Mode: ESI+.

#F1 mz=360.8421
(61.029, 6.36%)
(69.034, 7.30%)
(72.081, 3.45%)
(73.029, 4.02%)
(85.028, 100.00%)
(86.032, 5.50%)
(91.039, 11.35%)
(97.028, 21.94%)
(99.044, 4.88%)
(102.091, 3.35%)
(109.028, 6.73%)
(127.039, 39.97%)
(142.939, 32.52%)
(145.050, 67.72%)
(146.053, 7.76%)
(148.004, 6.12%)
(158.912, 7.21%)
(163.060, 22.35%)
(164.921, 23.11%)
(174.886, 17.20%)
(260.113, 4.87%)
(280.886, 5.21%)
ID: Small ions: 91.039 C3H7O3+, 85.028 C4H5O2+, 69.034 C4H5O+, 61.029 C2H5O2+. Retention time: 0.2 min.

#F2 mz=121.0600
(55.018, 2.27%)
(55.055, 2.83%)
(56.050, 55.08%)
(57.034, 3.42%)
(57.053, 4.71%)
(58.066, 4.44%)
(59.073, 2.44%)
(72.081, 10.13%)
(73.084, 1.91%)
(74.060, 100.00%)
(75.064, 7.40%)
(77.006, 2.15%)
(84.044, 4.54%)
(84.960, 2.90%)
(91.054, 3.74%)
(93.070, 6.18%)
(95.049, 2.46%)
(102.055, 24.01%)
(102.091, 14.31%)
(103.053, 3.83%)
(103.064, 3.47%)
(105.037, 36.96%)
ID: Ion formula probably C3H9N2O3+. Retention time: 0.3 min.

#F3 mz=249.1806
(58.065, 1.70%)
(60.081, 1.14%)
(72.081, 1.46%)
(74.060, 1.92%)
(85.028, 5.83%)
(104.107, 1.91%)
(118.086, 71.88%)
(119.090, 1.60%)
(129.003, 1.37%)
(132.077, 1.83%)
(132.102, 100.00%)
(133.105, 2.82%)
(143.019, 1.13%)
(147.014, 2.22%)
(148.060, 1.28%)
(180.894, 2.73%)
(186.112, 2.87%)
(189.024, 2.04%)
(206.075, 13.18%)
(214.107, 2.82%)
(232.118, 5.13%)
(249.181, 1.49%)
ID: Ion formula probably C11H25N2O4+. Retention time: 0.3 min.
Assigned peaks: m/z 249.181 precursor; m/z 132.102 C6H14NO2+; m/z 118.086 C5H12NO2+; m/z 85.028 C4H5O2+

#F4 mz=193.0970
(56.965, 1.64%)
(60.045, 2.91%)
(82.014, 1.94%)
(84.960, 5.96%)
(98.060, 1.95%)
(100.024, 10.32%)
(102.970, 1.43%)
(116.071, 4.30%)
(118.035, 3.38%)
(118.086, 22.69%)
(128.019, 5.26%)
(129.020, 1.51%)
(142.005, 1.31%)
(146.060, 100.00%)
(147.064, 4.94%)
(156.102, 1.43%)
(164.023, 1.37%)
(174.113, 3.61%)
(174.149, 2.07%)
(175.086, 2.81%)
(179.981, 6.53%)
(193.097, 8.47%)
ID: Ion C10H13N2O2+, likely [M+H]+ of C10H12N2O2; structure open. Retention time: 0.3 min.
Assigned peaks: m/z 193.097 precursor; m/z 146.060 C9H8NO+ loss of CH5NO; m/z 116.071 C5H10NO2+ loss of C5H3N

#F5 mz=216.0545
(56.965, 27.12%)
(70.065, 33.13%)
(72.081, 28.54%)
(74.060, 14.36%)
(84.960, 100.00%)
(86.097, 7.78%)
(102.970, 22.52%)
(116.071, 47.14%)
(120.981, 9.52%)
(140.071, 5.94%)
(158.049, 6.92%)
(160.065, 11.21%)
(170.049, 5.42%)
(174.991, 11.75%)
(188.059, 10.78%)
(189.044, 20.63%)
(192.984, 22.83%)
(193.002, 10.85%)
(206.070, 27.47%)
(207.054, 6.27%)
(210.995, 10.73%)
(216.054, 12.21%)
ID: Probably not a sample metabolite as such: calcium adduct ion, CaC7H14NO4+. Retention time: 0.3 min.

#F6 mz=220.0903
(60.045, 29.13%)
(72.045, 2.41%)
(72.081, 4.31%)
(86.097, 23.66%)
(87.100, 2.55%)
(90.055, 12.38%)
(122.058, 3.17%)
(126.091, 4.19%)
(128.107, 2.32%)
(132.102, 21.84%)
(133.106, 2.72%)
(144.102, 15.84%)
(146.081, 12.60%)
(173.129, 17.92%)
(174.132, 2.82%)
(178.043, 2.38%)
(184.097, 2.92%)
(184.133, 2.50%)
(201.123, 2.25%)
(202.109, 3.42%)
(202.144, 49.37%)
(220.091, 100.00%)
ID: Small ions: 90.055 C3H8NO2+, 60.045 C2H6NO+. Retention time: 0.5 min.

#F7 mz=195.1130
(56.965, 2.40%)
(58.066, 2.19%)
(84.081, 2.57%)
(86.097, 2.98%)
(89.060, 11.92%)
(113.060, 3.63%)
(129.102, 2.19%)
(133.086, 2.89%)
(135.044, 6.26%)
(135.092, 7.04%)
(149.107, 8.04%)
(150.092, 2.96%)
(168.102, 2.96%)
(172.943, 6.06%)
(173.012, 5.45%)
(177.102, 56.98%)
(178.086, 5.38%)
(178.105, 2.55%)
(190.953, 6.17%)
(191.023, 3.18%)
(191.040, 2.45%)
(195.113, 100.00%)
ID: Ion C10H15N2O2+, likely [M+H]+ of C10H14N2O2; structure open. Retention time: 0.5 min.
Assigned peaks: m/z 195.113 precursor; m/z 178.086 C10H12NO2+ loss of NH3; m/z 177.102 C10H13N2O+ loss of H2O; m/z 168.102 C9H14NO2+ loss of HCN; m/z 150.092 C9H12NO+ loss of CH3NO; m/z 149.107 C9H13N2+ loss of CH2O2; m/z 135.092 C8H11N2+ loss of C2H4O2; m/z 135.044 C8H7O2+ loss of C2H8N2; m/z 113.060 C6H9O2+ loss of C4H6N2; m/z 86.097 C5H12N+; m/z 84.081 C5H10N+

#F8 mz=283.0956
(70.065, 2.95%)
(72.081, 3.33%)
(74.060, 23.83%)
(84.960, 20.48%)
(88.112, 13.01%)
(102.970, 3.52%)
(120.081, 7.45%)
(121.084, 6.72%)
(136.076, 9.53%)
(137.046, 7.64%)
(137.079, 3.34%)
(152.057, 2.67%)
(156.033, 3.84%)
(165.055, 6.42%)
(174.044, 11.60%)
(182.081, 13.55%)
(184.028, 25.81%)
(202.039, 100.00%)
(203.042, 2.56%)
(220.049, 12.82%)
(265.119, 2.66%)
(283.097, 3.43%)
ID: Probably not a sample metabolite as such: calcium adduct ion, CaC11H19N2O4+. Retention time: 0.5 min.

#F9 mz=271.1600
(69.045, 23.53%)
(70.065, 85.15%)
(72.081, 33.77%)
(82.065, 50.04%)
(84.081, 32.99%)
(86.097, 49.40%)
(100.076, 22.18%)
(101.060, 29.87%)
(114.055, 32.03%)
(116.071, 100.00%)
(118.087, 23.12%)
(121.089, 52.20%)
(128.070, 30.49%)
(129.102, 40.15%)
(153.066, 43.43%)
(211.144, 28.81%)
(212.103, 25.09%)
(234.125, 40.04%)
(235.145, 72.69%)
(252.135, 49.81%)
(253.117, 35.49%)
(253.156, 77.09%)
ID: Small ions: 86.097 C5H12N+, 84.081 C5H10N+, 82.065 C5H8N+, 72.081 C4H10N+, 70.065 C4H8N+, 69.045 C3H5N2+. Often a marker: 86.097 (leucine or isoleucine immonium), 84.081 (lysine or pipecolate immonium), 70.065 (proline immonium); isomers are possible. Retention time: 0.6 min.

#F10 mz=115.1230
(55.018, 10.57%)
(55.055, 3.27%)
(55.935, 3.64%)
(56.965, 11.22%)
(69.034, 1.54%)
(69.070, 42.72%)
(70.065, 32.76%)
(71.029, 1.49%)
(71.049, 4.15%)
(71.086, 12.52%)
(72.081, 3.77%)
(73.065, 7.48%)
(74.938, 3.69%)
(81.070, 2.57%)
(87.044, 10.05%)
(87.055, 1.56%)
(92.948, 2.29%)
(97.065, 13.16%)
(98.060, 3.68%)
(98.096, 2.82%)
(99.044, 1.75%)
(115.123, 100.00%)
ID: Ion C6H15N2+, likely [M+H]+ of C6H14N2; structure open. Retention time: 0.6 min.
Assigned peaks: m/z 115.123 precursor; m/z 98.096 C6H12N+ loss of NH3; m/z 72.081 C4H10N+ loss of C2H5N; m/z 71.086 C5H11+ loss of CH4N2; m/z 70.065 C4H8N+ loss of C2H7N; m/z 69.070 C5H9+ loss of CH6N2; m/z 55.055 C4H7+ loss of C2H8N2

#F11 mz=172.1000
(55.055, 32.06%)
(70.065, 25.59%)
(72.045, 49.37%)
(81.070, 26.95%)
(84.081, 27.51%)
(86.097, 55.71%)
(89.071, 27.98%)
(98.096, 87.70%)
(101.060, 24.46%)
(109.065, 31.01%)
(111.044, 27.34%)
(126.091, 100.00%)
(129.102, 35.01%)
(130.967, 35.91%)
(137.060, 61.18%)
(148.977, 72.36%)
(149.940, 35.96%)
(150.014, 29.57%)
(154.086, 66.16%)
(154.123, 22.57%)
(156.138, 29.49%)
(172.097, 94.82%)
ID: No confident match or formula. Retention time: 0.7 min.

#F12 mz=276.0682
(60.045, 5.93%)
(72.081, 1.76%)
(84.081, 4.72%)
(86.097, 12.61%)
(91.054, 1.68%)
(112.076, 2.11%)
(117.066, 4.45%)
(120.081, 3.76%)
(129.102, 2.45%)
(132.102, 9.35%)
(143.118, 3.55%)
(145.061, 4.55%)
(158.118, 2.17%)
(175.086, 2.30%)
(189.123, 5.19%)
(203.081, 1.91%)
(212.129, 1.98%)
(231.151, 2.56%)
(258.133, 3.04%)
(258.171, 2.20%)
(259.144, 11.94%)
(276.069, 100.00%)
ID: Ion formula probably C8H15NNaO8+. Another ion of the same compound would help confirm this. Retention time: 0.7 min.

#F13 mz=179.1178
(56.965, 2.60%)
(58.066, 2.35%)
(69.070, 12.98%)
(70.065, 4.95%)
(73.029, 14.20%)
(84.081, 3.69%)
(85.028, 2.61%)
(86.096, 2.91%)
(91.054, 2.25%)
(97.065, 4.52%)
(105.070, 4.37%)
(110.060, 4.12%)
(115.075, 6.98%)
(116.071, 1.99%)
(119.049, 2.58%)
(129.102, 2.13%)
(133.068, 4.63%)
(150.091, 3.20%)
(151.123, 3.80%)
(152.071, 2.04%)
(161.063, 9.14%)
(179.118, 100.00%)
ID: Ion formula probably C10H15N2O+. Retention time: 0.8 min.
Assigned peaks: m/z 179.118 precursor; m/z 151.123 C9H15N2+ loss of CO; m/z 150.091 C9H12NO+ loss of CH3N; m/z 129.102 C6H13N2O+ loss of C4H2; m/z 119.049 C8H7O+ loss of C2H8N2; m/z 110.060 C6H8NO+ loss of C4H7N; m/z 105.070 C8H9+ loss of C2H6N2O; m/z 97.065 C6H9O+ loss of C4H6N2; m/z 91.054 C7H7+ loss of C3H8N2O; m/z 86.096 C5H12N+ loss of C5H3NO; m/z 84.081 C5H10N+ loss of C5H5NO; m/z 70.065 C4H8N+; m/z 69.070 C5H9+; m/z 58.066 C3H8N+

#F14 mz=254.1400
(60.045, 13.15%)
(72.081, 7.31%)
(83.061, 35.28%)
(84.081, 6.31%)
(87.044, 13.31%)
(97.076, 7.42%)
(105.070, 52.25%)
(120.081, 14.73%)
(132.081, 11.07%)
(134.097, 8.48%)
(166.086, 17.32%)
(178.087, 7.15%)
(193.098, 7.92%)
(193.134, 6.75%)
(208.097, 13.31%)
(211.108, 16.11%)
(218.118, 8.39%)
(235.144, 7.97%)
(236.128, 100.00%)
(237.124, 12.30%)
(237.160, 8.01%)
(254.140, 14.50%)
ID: Ion formula probably C13H20NO4+. A better scan would help confirm this. Retention time: 0.9 min.
Assigned peaks: m/z 254.140 precursor; m/z 236.128 C13H18NO3+ loss of H2O; m/z 218.118 C13H16NO2+ loss of 2 H2O; m/z 208.097 C11H14NO3+ loss of C2H6O; m/z 178.087 C10H12NO2+ loss of C3H8O2; m/z 166.086 C9H12NO2+ loss of C4H8O2; m/z 134.097 C9H12N+; m/z 132.081 C9H10N+; m/z 120.081 C8H10N+; m/z 105.070 C8H9+; m/z 87.044 C4H7O2+; m/z 84.081 C5H10N+; m/z 72.081 C4H10N+; m/z 60.045 C2H6NO+

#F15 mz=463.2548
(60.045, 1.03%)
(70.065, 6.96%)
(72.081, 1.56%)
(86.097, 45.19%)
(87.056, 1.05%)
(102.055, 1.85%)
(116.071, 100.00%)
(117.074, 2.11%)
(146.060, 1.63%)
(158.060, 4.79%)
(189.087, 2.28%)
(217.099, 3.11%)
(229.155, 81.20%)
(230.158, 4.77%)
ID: Ion formula probably C23H35N4O6+. Retention time: 1.0 min.
Assigned peaks: m/z 229.155 C11H21N2O3+; m/z 158.060 C10H8NO+; m/z 116.071 C5H10NO2+; m/z 86.097 C5H12N+; m/z 70.065 C4H8N+

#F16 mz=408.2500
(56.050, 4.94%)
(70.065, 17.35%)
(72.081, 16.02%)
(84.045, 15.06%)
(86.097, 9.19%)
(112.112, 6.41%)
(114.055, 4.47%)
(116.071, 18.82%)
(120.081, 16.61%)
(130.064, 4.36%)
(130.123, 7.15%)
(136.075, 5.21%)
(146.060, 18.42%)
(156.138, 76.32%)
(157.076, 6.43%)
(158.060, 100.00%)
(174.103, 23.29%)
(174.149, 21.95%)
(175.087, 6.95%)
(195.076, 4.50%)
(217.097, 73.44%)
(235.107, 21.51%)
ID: Small ions: 157.076 C10H9N2+, 120.081 C8H10N+, 116.071 C5H10NO2+, 112.112 C7H14N+, 86.097 C5H12N+, 84.045 C4H6NO+, 72.081 C4H10N+, 70.065 C4H8N+. Often a marker: 120.081 (phenylalanine immonium), 84.045 (glutamate or glutamine fragment), 70.065 (proline immonium); isomers are possible. Formula candidates: C21H34N3O5+, score 0.10. Retention time: 1.0 min.

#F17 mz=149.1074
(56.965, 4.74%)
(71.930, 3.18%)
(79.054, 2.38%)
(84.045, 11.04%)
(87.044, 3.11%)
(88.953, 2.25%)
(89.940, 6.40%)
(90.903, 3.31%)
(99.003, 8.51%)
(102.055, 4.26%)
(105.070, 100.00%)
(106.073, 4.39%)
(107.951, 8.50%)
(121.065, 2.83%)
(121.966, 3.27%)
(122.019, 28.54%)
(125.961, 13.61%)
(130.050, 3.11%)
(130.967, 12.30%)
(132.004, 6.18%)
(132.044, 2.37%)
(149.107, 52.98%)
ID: Ion formula probably C9H13N2+. Retention time: 1.1 min.
Assigned peaks: m/z 149.107 precursor; m/z 105.070 C8H9+ loss of CH4N2

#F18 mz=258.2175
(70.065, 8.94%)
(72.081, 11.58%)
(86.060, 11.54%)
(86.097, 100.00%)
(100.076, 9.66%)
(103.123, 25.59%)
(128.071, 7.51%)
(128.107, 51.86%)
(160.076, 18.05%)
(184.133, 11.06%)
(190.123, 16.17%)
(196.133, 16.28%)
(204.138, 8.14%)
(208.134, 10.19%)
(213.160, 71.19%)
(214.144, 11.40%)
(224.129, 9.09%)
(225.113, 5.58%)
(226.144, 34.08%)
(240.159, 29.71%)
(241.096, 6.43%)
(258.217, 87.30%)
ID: Ion C13H28N3O2+, likely [M+H]+ of C13H27N3O2; structure open. Class: Carboxylic acids and derivatives. A better scan would help confirm this. Retention time: 1.1 min.
Assigned peaks: m/z 258.217 precursor; m/z 213.160 C11H21N2O2+ loss of C2H7N; m/z 184.133 C10H18NO2+ loss of C3H10N2; m/z 128.107 C7H14NO+; m/z 128.071 C6H10NO2+; m/z 103.123 C5H15N2+; m/z 100.076 C5H10NO+; m/z 86.097 C5H12N+; m/z 86.060 C4H8NO+; m/z 72.081 C4H10N+; m/z 70.065 C4H8N+
Possible structures for C13H27N3O2 [M+H]+ (probability): CCC(C)C(NC(C)=O)C(=O)NCCCCCN (in silico), p=0.08; CC(=O)NC(CC(C)C)C(=O)NCCCCCN (in silico), p=0.04; other, p=0.88

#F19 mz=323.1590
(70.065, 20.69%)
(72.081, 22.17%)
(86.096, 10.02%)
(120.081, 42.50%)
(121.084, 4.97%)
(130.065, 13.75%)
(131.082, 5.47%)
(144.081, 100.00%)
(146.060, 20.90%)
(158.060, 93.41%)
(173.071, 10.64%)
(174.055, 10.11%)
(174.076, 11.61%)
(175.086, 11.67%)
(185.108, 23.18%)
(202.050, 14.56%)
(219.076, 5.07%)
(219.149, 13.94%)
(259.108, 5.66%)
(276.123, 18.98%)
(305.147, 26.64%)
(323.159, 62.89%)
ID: Ion formula probably C16H23N2O5+. Retention time: 1.1 min.
Assigned peaks: m/z 323.159 precursor; m/z 276.123 C15H18NO4+ loss of CH5NO; m/z 259.108 C14H15N2O3+ loss of C2H8O2; m/z 219.149 C13H19N2O+; m/z 219.076 C11H11N2O3+; m/z 185.108 C12H13N2+; m/z 175.086 C10H11N2O+; m/z 174.076 C7H12NO4+; m/z 174.055 C10H8NO2+; m/z 173.071 C10H9N2O+; m/z 158.060 C10H8NO+; m/z 146.060 C9H8NO+; m/z 144.081 C10H10N+; m/z 131.082 C5H11N2O2+; m/z 130.065 C9H8N+; m/z 120.081 C8H10N+; m/z 86.096 C5H12N+; m/z 72.081 C4H10N+; m/z 70.065 C4H8N+

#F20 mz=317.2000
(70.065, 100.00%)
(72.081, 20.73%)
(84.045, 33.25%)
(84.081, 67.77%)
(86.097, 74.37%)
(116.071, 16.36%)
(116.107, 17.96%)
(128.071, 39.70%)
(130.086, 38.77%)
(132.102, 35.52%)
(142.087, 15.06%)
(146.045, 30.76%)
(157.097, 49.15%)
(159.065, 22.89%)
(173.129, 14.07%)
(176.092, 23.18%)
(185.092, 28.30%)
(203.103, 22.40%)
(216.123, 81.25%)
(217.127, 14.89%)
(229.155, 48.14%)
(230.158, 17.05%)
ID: Small ions: 142.087 C7H12NO2+, 132.102 C6H14NO2+, 130.086 C6H12NO2+, 128.071 C6H10NO2+, 116.071 C5H10NO2+, 86.097 C5H12N+, 84.081 C5H10N+, 84.045 C4H6NO+, 72.081 C4H10N+, 70.065 C4H8N+. Often a marker: 86.097 (leucine or isoleucine immonium), 84.081 (lysine or pipecolate immonium), 84.045 (glutamate or glutamine fragment); isomers are possible. Retention time: 1.1 min.

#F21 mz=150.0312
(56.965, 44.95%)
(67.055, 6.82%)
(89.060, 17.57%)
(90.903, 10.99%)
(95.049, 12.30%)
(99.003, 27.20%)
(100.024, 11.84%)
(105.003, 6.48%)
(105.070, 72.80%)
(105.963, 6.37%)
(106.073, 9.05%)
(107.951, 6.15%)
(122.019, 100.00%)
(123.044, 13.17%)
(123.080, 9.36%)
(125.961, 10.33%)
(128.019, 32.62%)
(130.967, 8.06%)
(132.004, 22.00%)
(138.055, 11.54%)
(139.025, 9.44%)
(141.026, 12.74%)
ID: Small ions: 89.060 C4H9O2+, 67.055 C5H7+. Often a marker: 89.060 (polyethylene glycol unit); isomers are possible. Retention time: 1.2 min.

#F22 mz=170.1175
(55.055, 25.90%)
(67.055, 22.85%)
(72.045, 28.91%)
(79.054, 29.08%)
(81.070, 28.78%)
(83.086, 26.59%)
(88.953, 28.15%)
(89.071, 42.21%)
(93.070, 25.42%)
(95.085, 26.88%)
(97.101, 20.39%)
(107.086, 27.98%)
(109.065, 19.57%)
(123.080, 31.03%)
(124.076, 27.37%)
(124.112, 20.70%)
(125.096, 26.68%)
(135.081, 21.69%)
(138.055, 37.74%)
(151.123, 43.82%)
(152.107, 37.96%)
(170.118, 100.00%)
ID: Ion C9H16NO2+, likely [M+H]+ of C9H15NO2; structure open. Retention time: 1.2 min.
Assigned peaks: m/z 170.118 precursor; m/z 152.107 C9H14NO+ loss of H2O; m/z 135.081 C9H11O+ loss of H2O + NH3; m/z 125.096 C8H13O+ loss of CH3NO; m/z 124.112 C8H14N+ loss of CH2O2; m/z 124.076 C7H10NO+ loss of C2H6O; m/z 123.080 C8H11O+ loss of CH5NO; m/z 109.065 C7H9O+ loss of C2H7NO; m/z 107.086 C8H11+ loss of CH5NO2; m/z 97.101 C7H13+ loss of C2H3NO2; m/z 95.085 C7H11+ loss of C2H5NO2; m/z 93.070 C7H9+ loss of C2H7NO2; m/z 83.086 C6H11+ loss of C3H5NO2; m/z 81.070 C6H9+ loss of C3H7NO2; m/z 79.054 C6H7+ loss of C3H9NO2; m/z 72.045 C3H6NO+ loss of C6H10O; m/z 67.055 C5H7+; m/z 55.055 C4H7+

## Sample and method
Source given for the study: environmental samples
Acquired on: Q Exactive
Preparation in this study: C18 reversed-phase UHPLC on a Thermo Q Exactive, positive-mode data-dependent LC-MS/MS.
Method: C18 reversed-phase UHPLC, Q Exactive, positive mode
Dataset: EMP 500 Metabolomics
